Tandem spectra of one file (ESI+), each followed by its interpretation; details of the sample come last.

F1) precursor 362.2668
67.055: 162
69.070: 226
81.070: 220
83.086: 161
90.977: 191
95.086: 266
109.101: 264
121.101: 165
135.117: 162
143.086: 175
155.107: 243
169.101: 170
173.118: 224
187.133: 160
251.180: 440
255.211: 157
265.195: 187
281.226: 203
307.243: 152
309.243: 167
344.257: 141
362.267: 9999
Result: Losses from the precursor: H2O to 344.257. By mass alone: 173.118 C9H17O3+, 155.107 C9H15O2+, 143.086 C11H11+, 135.117 C10H15+, 121.101 C9H13+, 109.101 C8H13+, 95.086 C7H11+, 83.086 C6H11+, 81.070 C6H9+, 69.070 C5H9+, 67.055 C5H7+. It comes off at 284 s.

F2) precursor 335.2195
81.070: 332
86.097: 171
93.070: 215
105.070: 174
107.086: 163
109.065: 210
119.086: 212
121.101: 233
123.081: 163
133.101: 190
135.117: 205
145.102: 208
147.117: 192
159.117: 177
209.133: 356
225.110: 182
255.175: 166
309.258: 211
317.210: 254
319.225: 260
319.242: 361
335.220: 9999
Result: Losses from the precursor: H2O to 317.210. By mass alone: 135.117 C10H15+, 133.101 C10H13+, 123.081 C8H11O+, 121.101 C9H13+, 119.086 C9H11+, 109.065 C7H9O+, 107.086 C8H11+, 105.070 C8H9+, 93.070 C7H9+, 86.097 C5H12N+, 81.070 C6H9+. It comes off at 282 s.

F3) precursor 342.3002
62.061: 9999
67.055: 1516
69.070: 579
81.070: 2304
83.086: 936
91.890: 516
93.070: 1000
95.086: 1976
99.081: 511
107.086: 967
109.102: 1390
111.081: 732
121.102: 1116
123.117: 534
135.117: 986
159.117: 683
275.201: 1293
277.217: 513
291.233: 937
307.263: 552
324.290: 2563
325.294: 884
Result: Likely formula C20H39NO3 ([M+H]+, ion C20H40NO3+). (p = 0.91). It comes off at 294 s.
Annotated peaks: 62.061 C2H8NO+; 67.055 C5H7+; 69.070 C5H9+; 81.070 C6H9+; 83.086 C6H11+; 93.070 C7H9+; 95.086 C7H11+; 99.081 C6H11O+; 107.086 C8H11+; 109.102 C8H13+; 111.081 C7H11O+; 121.102 C9H13+; 123.117 C9H15+; 135.117 C10H15+; 159.117 C12H15+ (C8H25NO3 lost); 307.263 C20H35O2+ (H2O + NH3 lost); 324.290 C20H38NO2+ (H2O lost)

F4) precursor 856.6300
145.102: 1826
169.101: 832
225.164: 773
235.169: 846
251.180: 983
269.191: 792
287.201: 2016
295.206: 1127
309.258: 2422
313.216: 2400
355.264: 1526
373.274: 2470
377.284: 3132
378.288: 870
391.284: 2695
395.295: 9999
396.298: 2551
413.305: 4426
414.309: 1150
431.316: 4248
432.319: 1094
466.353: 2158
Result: By mass alone: 169.101 C13H13+, 145.102 C11H13+. It comes off at 283 s.

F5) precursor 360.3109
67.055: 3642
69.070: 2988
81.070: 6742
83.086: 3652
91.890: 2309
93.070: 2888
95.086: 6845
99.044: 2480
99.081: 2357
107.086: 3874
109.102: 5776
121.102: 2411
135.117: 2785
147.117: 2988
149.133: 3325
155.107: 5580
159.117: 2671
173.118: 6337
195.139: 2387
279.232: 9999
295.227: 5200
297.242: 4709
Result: Likely formula C20H38O4 ([M+NH4]+, ion C20H42NO4+). (p = 0.82). It comes off at 293 s.
Annotated peaks: 67.055 C5H7+; 69.070 C5H9+; 81.070 C6H9+; 83.086 C6H11+; 93.070 C7H9+; 95.086 C7H11+; 99.044 C5H7O2+; 99.081 C6H11O+; 107.086 C8H11+; 109.102 C8H13+; 121.102 C9H13+; 135.117 C10H15+; 147.117 C11H15+; 149.133 C11H17+; 155.107 C9H15O2+; 159.117 C12H15+; 173.118 C9H17O3+ (C11H25NO lost); 195.139 C12H19O2+ (C8H23NO2 lost); 279.232 C18H31O2+ (C2H11NO2 lost); 297.242 C18H33O3+ (C2H9NO lost)

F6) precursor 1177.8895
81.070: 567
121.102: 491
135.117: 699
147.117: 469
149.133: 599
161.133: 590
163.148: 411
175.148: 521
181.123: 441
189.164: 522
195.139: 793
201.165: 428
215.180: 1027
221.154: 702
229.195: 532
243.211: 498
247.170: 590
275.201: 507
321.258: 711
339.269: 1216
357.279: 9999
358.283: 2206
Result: By mass alone: 161.133 C12H17+, 149.133 C11H17+, 135.117 C10H15+, 81.070 C6H9+. It comes off at 296 s.

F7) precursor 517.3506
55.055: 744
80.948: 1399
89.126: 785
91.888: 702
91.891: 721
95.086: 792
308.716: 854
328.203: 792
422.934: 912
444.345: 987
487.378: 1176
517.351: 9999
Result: Ion formula probably C29H50NaO6+. Another ion of the same compound would help confirm this. It comes off at 286 s.

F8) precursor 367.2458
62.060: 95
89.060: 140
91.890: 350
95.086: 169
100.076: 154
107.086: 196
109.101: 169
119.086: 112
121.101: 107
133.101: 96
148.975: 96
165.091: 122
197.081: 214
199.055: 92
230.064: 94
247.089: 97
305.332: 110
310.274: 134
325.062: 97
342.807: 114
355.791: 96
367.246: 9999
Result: Ion formula probably C19H36NaO5+. A better scan would help confirm this. It comes off at 285 s.

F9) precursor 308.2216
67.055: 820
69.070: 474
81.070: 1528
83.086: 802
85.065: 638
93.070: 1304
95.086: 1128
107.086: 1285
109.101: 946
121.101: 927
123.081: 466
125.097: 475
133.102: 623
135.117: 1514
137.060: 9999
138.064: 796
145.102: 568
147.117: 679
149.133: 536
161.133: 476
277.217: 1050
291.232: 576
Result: Ion formula probably C18H30NO3+. (p = 0.65). It comes off at 294 s.
Annotated peaks: 67.055 C5H7+; 69.070 C5H9+; 81.070 C6H9+; 83.086 C6H11+; 85.065 C5H9O+; 93.070 C7H9+; 95.086 C7H11+; 107.086 C8H11+; 109.101 C8H13+ (C10H17NO3 lost); 121.101 C9H13+ (C9H17NO3 lost); 123.081 C8H11O+ (C10H19NO2 lost); 125.097 C8H13O+ (C10H17NO2 lost); 133.102 C10H13+ (C8H17NO3 lost); 135.117 C10H15+ (C8H15NO3 lost); 137.060 C8H9O2+ (C10H21NO lost); 145.102 C11H13+ (C7H17NO3 lost); 147.117 C11H15+ (C7H15NO3 lost); 149.133 C11H17+ (C7H13NO3 lost); 161.133 C12H17+ (C6H13NO3 lost)
Ranked candidates for C18H26O3 [M+NH4]+: 1-(4-hydroxy-3-methoxyphenyl)undec-8-en-3-one, CCC=CCCCCC(=O)CCc1ccc(O)c(OC)c1: 0.07; 1-(4-hydroxy-3-methoxyphenyl)-9-methyldec-7-en-3-one, COc1cc(CCC(=O)CCCC=CC(C)C)ccc1O: 0.07; not listed: 0.86

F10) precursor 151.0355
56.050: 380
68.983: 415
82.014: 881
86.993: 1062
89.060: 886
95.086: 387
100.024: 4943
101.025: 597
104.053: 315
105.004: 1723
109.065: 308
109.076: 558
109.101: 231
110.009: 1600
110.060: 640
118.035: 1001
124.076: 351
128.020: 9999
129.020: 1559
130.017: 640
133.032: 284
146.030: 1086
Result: Probably not a sample metabolite as such: magnesium adduct ion, MgC5H7N2O2+. (p = 0.79). It comes off at 290 s.

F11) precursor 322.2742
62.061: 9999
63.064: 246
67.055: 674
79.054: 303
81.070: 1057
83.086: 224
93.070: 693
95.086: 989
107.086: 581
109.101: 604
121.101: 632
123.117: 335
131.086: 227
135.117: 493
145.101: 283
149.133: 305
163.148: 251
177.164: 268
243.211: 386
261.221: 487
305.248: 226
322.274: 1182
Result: Tentatively the lipid NAE 18:3 (C20H35NO2, [M+H]+). (p = 0.98). It comes off at 284 s.
Annotated peaks: 62.061 C2H8NO+; 67.055 C5H7+; 81.070 C6H9+; 93.070 C7H9+; 95.086 C7H11+; 107.086 C8H11+; 109.101 C8H13+; 121.101 C9H13+; 135.117 C10H15+ (C10H21NO2 lost); 261.221 C18H29O+ (C2H7NO lost); 322.274 C20H36NO2+ (precursor)

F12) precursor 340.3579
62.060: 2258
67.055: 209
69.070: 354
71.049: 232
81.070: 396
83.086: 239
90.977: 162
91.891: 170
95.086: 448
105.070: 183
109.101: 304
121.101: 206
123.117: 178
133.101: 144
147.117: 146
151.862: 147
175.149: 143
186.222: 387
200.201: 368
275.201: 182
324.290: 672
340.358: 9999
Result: Ion formula probably C22H46NO+. (p = 0.55). It comes off at 286 s.
Annotated peaks: 62.060 C2H8NO+; 67.055 C5H7+; 69.070 C5H9+; 71.049 C4H7O+; 81.070 C6H9+; 83.086 C6H11+; 95.086 C7H11+; 109.101 C8H13+; 121.101 C9H13+; 123.117 C9H15+; 186.222 C12H28N+ (C10H18O lost); 200.201 C12H26NO+ (C10H20 lost); 340.358 C22H46NO+ (precursor)

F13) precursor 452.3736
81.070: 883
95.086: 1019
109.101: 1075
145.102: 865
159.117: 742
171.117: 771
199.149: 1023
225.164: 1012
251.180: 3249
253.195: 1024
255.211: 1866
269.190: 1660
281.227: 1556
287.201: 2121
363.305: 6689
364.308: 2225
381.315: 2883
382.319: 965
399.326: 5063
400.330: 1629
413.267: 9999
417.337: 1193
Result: The ion is C27H50NO4+. A better scan would help confirm this. Some main peaks are unassigned, so the spectrum may be mixed. It comes off at 284 s.

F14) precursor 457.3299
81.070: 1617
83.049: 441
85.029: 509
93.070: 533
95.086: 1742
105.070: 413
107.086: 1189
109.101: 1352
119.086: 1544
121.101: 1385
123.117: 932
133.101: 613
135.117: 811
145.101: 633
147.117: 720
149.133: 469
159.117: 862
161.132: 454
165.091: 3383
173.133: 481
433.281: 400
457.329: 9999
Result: By mass alone: 173.133 C13H17+, 161.132 C12H17+, 159.117 C12H15+, 149.133 C11H17+, 147.117 C11H15+, 145.101 C11H13+, 135.117 C10H15+, 133.101 C10H13+, 123.117 C9H15+, 121.101 C9H13+, 119.086 C9H11+, 109.101 C8H13+, 107.086 C8H11+, 105.070 C8H9+, 95.086 C7H11+, 93.070 C7H9+, 85.029 C4H5O2+, 83.049 C5H7O+, 81.070 C6H9+. It comes off at 290 s.

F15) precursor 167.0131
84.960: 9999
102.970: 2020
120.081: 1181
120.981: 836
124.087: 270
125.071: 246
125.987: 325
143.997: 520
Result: Probably not a sample metabolite as such: calcium adduct ion, CaC5H7N2O2+. (p = 0.86). It comes off at 285 s.

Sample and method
Sample origin: Homo sapiens
Acquired on: Q Exactive
Preparation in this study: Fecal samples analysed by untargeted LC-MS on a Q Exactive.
Material: feces
Clinical group: inflammatory bowel disease
Dataset: IBD Stool Samples Metabolomics
